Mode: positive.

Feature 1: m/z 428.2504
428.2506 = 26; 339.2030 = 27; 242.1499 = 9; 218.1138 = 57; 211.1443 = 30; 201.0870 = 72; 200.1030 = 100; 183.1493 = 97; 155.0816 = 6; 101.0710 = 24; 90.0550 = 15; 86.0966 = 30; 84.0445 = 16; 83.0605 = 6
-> Tentatively CC(C)CC(NC(=O)C1CCCN1)C(=O)NC(CCC(N)=O)C(=O)NC(C)C(=O)O or a related isomer (C19H33N5O6, [M+H]+). Class: Polypeptides. Estimated probability 0.53. Retention 1.0 min.
Possible structures for C19H33N5O6 [M+H]+ (probability): 0.32 CC(C)CC(NC(=O)C1CCCN1)C(=O)NC(CCC(N)=O)C(=O)NC(C)C(=O)O; 0.25 CCC(C)C(NC(=O)C1CCCN1)C(=O)NC(CCC(N)=O)C(=O)NC(C)C(=O)O; 0.43 none of these

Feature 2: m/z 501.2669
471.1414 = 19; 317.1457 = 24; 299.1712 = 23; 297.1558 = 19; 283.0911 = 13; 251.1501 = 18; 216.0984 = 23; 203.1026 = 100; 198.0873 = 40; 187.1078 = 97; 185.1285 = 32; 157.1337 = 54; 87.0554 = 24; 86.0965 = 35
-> C21H37N6O8+; most likely C21H36N6O8 as [M+H]+. No structure assigned. Class: Polypeptides. A better scan would help confirm this. Estimated probability 0.92. Retention 0.7 min.

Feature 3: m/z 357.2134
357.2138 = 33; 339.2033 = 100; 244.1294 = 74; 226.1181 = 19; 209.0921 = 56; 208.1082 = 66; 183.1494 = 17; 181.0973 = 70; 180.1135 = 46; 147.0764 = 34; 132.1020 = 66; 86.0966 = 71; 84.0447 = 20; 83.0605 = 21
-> Tentatively Ile-Pro-Gln, CCC(C)C(N)C(=O)N1CCCC1C(=O)NC(CCC(N)=O)C(=O)O or a related isomer (C16H28N4O5, [M+H]+). Estimated probability 0.50. Retention 0.9 min.
Possible structures for C16H28N4O5 [M+H]+ (probability): 0.12 Ile-Pro-Gln, CCC(C)C(N)C(=O)N1CCCC1C(=O)NC(CCC(N)=O)C(=O)O; 0.12 Leu-Pro-Gln, CC(C)CC(N)C(=O)N1CCCC1C(=O)NC(CCC(N)=O)C(=O)O; 0.76 none of these

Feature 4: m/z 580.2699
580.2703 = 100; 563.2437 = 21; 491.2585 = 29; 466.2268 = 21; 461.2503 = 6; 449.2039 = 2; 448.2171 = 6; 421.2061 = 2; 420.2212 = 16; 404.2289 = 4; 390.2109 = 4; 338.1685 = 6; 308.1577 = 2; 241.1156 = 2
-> Tentatively CC(C)CC(NC(=O)C(N)CO)C(=O)N1CCCC1C(=O)NC(CCC(N)=O)C(=O)NC(CC(N)=O)C(=O)O or a related isomer (C23H39N7O9, [M+Na]+). Class: Polypeptides. Estimated probability 0.52. Retention 0.7 min.
Possible structures for C23H39N7O9 [M+Na]+ (probability): 0.23 CC(C)CC(NC(=O)C(N)CO)C(=O)N1CCCC1C(=O)NC(CCC(N)=O)C(=O)NC(CC(N)=O)C(=O)O; 0.77 none of these

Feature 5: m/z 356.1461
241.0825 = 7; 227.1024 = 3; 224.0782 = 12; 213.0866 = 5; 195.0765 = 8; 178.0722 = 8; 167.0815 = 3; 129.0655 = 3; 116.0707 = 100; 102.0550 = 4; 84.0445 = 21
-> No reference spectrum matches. Candidate ion formulas, none certain: C15H22N3O7+ 0.27. Small ions: 116.0707 C5H10NO2+, 84.0445 C4H6NO+. Commonly read as 84.0445 (glutamate or glutamine fragment), though other structures fit. Retention 0.9 min.

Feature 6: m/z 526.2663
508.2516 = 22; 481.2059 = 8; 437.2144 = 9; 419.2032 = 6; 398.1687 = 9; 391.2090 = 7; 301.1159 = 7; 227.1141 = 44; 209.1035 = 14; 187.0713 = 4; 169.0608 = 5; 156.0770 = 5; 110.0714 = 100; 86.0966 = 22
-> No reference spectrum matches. Formula: undetermined. Small ions: 169.0608 C7H9N2O3+, 110.0714 C5H8N3+, 86.0966 C5H12N+. Commonly read as 110.0714 (histidine immonium), 86.0966 (leucine or isoleucine immonium), though other structures fit. Retention 0.8 min.

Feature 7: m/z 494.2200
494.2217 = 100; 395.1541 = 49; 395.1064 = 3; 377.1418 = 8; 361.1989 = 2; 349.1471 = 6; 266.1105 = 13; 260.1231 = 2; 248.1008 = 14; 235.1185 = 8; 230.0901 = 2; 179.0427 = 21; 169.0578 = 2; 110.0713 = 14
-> C20H33N5NaO8+; most likely C20H33N5O8 as [M+Na]+. No structure assigned. This ion alone may not settle the call. Estimated probability 0.72. Retention 0.7 min.

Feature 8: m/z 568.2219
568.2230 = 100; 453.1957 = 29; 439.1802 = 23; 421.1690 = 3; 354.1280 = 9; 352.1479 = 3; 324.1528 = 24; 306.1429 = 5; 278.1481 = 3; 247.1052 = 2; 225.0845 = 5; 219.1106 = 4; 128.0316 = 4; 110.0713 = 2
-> C22H35N5NaO11+; most likely C22H35N5O11 as [M+Na]+. No structure assigned. Class: Polypeptides. Estimated probability 0.89. Retention 0.7 min.
Possible structures for C22H35N5O11 [M+Na]+ (probability): 0.12 CC(C)C(NC(=O)C(N)CC(=O)O)C(=O)N1CCCC1C(=O)NC(CO)C(=O)NC(CCC(=O)O)C(=O)O (in silico); 0.88 none of these

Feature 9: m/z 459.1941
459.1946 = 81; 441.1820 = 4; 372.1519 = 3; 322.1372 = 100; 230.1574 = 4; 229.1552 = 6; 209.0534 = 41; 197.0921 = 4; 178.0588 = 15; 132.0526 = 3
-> Best ion formula, uncertain: C19H28N6NaO6+. This ion alone may not settle the call. Estimated probability 0.82. Retention 0.7 min.

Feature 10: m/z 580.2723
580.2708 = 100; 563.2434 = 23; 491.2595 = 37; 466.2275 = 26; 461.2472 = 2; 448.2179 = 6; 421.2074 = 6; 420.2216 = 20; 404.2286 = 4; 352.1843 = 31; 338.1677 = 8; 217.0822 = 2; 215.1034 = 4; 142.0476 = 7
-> C23H39N7NaO9+; most likely C23H39N7O9 as [M+Na]+. No structure assigned. Class: Polypeptides. Estimated probability 0.75. Retention 1.0 min.

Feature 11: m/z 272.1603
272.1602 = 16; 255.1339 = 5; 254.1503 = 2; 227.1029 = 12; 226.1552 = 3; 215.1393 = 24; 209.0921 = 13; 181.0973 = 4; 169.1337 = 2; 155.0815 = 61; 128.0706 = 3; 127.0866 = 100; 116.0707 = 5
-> [M+H]+ of C12H21N3O4; probably Gly-Pro-Val, CC(C)C(NC(=O)C1CCCN1C(=O)CN)C(=O)O or a near isomer. Class: Polypeptides. Estimated probability 0.74. Retention 0.6 min.
Possible structures for C12H21N3O4 [M+H]+ (probability): 0.74 Gly-Pro-Val, CC(C)C(NC(=O)C1CCCN1C(=O)CN)C(=O)O; 0.26 none of these

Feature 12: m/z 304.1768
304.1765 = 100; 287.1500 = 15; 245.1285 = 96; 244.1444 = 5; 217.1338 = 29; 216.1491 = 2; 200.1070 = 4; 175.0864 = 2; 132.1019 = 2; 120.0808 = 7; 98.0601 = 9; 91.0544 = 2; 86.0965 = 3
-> [M+H]+ of C15H21N5O2; probably N=C(N)NCCCC1NC(=O)C(Cc2ccccc2)NC1=O or a near isomer. Class: Carboxylic acids and derivatives. Estimated probability 0.75. Retention 1.1 min.
Possible structures for C15H21N5O2 [M+H]+ (probability): 0.75 N=C(N)NCCCC1NC(=O)C(Cc2ccccc2)NC1=O; 0.25 none of these

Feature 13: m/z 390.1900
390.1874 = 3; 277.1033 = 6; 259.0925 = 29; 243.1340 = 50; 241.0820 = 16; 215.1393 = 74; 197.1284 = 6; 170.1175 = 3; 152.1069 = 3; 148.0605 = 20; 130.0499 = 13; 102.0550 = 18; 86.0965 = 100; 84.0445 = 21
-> C16H28N3O8+; most likely C16H27N3O8 as [M+H]+. No structure assigned. Estimated probability 0.74. Retention 0.6 min.
Possible structures for C16H27N3O8 [M+H]+ (probability): 0.09 Ile-Glu-Glu, CCC(C)C(N)C(=O)NC(CCC(=O)O)C(=O)NC(CCC(=O)O)C(=O)O; 0.04 Leu-Glu-Glu, CC(C)CC(N)C(=O)NC(CCC(=O)O)C(=O)NC(CCC(=O)O)C(=O)O; 0.87 none of these

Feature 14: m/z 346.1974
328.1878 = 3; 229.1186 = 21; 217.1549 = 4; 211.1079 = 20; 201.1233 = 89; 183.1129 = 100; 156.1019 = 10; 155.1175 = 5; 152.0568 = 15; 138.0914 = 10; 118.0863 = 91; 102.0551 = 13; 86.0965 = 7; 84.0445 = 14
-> Tentatively Glu-Val-Val, CC(C)C(NC(=O)C(NC(=O)C(N)CCC(=O)O)C(C)C)C(=O)O or a related isomer (C15H27N3O6, [M+H]+). Class: Polypeptides. Estimated probability 0.53. Retention 1.0 min.
Possible structures for C15H27N3O6 [M+H]+ (probability): 0.49 Glu-Val-Val, CC(C)C(NC(=O)C(NC(=O)C(N)CCC(=O)O)C(C)C)C(=O)O; 0.51 none of these

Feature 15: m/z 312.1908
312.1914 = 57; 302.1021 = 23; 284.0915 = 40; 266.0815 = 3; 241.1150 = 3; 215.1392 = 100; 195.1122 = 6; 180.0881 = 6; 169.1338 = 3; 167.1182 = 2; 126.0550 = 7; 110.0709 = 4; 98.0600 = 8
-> [M+H]+ of C15H25N3O4; probably Pro-Pro-Val, CC(C)C(NC(=O)C1CCCN1C(=O)C1CCCN1)C(=O)O or a near isomer. Class: Polypeptides. Estimated probability 0.70. Retention 0.7 min.
Possible structures for C15H25N3O4 [M+H]+ (probability): 0.70 Pro-Pro-Val, CC(C)C(NC(=O)C1CCCN1C(=O)C1CCCN1)C(=O)O; 0.30 none of these

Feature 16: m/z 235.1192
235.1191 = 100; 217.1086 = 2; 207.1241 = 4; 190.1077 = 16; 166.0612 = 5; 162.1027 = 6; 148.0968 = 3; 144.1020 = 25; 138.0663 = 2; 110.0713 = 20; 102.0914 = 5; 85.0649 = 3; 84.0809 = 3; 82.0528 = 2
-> The ion is C11H15N4O2+. Class: Carboxylic acids and derivatives. Estimated probability 0.99. Retention 0.5 min.

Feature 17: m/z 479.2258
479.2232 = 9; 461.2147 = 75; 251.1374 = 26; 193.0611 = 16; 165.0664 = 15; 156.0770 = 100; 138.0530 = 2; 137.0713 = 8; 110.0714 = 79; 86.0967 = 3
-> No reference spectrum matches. Candidate ion formulas, none certain: C24H30F3N4O3+ 0.16. Losses from the precursor: H2O to 461.2147. Small ions: 137.0713 C7H9N2O+, 110.0714 C5H8N3+. Commonly read as 110.0714 (histidine immonium), though other structures fit. Retention 0.9 min.

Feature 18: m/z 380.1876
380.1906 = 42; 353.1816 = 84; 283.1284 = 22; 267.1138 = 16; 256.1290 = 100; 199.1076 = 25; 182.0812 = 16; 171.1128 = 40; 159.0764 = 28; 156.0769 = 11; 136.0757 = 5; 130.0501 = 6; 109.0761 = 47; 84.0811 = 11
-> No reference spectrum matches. Formula: undetermined. Small ions: 171.1128 C8H15N2O2+, 159.0764 C6H11N2O3+, 109.0761 C6H9N2+. Retention 1.0 min.

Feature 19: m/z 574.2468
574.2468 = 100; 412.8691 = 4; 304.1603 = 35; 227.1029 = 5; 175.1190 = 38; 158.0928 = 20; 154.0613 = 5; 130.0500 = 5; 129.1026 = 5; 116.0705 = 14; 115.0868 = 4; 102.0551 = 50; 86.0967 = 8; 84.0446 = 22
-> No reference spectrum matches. Formula: undetermined. Small ions: 116.0705 C5H10NO2+, 102.0551 C4H8NO2+, 84.0446 C4H6NO+. Commonly read as 84.0446 (glutamate or glutamine fragment), though other structures fit. Retention 0.7 min.

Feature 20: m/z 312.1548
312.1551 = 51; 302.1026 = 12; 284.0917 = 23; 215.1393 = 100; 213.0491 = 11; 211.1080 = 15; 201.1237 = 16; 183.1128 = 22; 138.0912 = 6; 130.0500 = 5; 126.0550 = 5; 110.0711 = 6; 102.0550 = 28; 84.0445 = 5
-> Best ion formula, uncertain: C14H22N3O5+. This ion alone may not settle the call. Estimated probability 0.75. Retention 0.8 min.

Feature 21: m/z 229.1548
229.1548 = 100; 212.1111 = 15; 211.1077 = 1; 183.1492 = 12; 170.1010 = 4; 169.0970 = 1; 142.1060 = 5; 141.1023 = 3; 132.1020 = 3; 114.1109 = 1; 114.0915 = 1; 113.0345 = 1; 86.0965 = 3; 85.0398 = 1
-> Best ion formula, uncertain: C11H21N2O3+. Retention 0.7 min.

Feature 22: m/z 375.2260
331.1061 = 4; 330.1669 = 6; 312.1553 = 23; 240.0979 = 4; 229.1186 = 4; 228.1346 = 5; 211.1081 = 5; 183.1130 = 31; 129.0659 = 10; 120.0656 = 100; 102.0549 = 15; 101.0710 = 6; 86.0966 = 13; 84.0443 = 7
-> Best ion formula, uncertain: C16H31N4O6+. This ion alone may not settle the call. Estimated probability 0.66. Retention 0.8 min.

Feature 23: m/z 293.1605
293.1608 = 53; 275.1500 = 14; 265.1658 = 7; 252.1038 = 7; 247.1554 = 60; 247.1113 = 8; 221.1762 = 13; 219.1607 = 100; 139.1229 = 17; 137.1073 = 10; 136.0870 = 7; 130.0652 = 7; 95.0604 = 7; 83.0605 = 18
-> The ion is C14H21N4O3+. Class: Carboxylic acids and derivatives. A better scan would help confirm this. Estimated probability 0.95. Retention 1.0 min.

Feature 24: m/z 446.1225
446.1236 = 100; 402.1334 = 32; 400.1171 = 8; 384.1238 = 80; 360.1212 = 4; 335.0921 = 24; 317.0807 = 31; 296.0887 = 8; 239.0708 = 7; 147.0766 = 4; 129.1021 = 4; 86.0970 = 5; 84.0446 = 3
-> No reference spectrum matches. Candidate ion formulas, none certain: C17H24N3O9S+ 0.86. Top candidate: [M+H]+ of C17H23N3O9S. Losses from the precursor: CO2 to 402.1334, C5H7NO3 to 317.0807. Small ions: 147.0766 C5H11N2O3+, 86.0970 C5H12N+. Retention 0.9 min.

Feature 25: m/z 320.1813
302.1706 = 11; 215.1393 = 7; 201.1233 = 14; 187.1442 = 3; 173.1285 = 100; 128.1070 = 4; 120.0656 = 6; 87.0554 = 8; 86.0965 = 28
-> C13H26N3O6+; most likely C13H25N3O6 as [M+H]+. No structure assigned. Class: Polypeptides. Estimated probability 0.97. Retention 0.7 min.
Possible structures for C13H25N3O6 [M+H]+ (probability): 0.30 Ser-Ile-Thr, CCC(C)C(NC(=O)C(N)CO)C(=O)NC(C(=O)O)C(C)O; 0.07 Ser-Leu-Thr, CC(C)CC(NC(=O)C(N)CO)C(=O)NC(C(=O)O)C(C)O; 0.63 none of these

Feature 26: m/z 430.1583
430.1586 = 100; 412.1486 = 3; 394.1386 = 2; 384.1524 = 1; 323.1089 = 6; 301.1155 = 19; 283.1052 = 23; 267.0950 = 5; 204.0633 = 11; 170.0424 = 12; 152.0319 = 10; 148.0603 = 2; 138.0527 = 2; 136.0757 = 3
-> [M+Na]+ of C19H25N3O7; probably Tyr-Pro-Glu, NC(Cc1ccc(O)cc1)C(=O)N1CCCC1C(=O)NC(CCC(=O)O)C(=O)O or a near isomer. Estimated probability 0.74. Retention 0.9 min.
Possible structures for C19H25N3O7 [M+Na]+ (probability): 0.74 Tyr-Pro-Glu, NC(Cc1ccc(O)cc1)C(=O)N1CCCC1C(=O)NC(CCC(=O)O)C(=O)O; 0.26 none of these

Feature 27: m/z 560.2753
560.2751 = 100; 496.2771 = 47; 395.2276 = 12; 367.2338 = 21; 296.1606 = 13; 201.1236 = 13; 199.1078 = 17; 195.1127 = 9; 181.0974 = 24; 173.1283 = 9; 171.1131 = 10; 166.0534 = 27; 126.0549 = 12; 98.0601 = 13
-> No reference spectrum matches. Formula: undetermined. Small ions: 171.1131 C8H15N2O2+, 126.0549 C6H8NO2+, 98.0601 C5H8NO+. Retention 0.9 min.

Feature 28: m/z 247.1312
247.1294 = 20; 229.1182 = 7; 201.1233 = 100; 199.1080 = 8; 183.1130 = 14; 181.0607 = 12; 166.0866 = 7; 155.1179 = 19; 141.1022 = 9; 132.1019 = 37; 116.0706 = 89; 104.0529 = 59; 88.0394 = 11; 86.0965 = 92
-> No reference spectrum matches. Formula: undetermined. Small ions: 155.1179 C8H15N2O+, 141.1022 C7H13N2O+, 86.0965 C5H12N+. Commonly read as 86.0965 (leucine or isoleucine immonium), though other structures fit. Retention 0.7 min.

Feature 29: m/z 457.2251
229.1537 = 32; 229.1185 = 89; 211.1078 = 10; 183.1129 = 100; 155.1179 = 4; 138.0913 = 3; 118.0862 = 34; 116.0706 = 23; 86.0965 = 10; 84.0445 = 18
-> Possibly a dimer of the ion at 229.1185. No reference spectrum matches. Candidate ion formulas, none certain: C24H30FN4O4+ 0.21. Small ions: 118.0862 C5H12NO2+, 116.0706 C5H10NO2+, 84.0445 C4H6NO+. Commonly read as 84.0445 (glutamate or glutamine fragment), though other structures fit. Retention 1.0 min.

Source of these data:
Organisms in the study include: Pseudomonas, Bacillus
Mass spectrometer: Q Exactive
Preparation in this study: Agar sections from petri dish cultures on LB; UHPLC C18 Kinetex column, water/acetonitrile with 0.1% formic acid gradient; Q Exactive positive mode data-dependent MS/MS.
This injection: time: 96 h; medium: LB agar
Dataset: Pseud Bac timecourse 2
MassIVE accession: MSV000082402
